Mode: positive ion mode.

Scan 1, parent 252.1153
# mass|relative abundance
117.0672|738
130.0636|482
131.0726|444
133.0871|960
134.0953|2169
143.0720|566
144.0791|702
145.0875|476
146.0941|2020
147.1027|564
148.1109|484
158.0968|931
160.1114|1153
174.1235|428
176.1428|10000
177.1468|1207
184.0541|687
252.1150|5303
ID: Candidate ion formulas, none certain: C14H19ClNO+ 0.19; C12H18N3OS+ 0.12. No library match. Eluted at 14.2 min.

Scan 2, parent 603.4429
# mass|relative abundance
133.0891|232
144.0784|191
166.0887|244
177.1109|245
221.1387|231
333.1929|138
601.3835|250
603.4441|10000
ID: Best ion formula, uncertain: C31H64NaO9+. A better scan would help confirm this. Eluted at 10.0 min.

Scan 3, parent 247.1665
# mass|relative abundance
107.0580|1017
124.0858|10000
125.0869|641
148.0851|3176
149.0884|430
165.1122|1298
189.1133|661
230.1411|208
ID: Best ion formula, uncertain: C12H19N6+. (p = 0.74). Eluted at 14.3 min.
Assigned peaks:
124.0858 C6H10N3+
148.0851 C8H10N3+ (loss of C4H9N3)
165.1122 C8H13N4+ (loss of C4H6N2)
189.1133 C10H13N4+ (loss of C2H6N2)

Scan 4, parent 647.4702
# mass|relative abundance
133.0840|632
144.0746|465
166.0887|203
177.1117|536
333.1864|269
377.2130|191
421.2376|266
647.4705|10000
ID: Ion C33H68NaO10+, likely [M+Na]+ of C33H68O10; structure open. (p = 0.76). Eluted at 9.9 min.
Assigned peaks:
133.0840 C6H13O3+
177.1117 C8H17O4+
377.2130 C16H34NaO8+
421.2376 C18H38NaO9+
647.4705 precursor
Possible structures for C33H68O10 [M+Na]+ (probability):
CCCCCCCCCCCCCCCOCCOCCOCCOCCOCCOCCOCCOCCOCCO: 0.39
CCCCCCCCCCCCCOCCOCCOCCOCCOCCOCCOCCOCCOCCOCC: 0.12
CCCCCCCCCCCCOCC(C)OCC(C)OCC(C)OCCOCCOCCOCCOCCOCCO: 0.05
not listed: 0.44

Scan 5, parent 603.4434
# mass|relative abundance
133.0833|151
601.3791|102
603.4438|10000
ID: Best ion formula, uncertain: C31H64NaO9+. A better scan would help confirm this. Eluted at 10.0 min.

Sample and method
Source given for the study: Homo sapiens
Mass spectrometer: maXis
Material: child mattress dust
Health: no asthma
Title: Mattress Dust
Keywords: asthma
MassIVE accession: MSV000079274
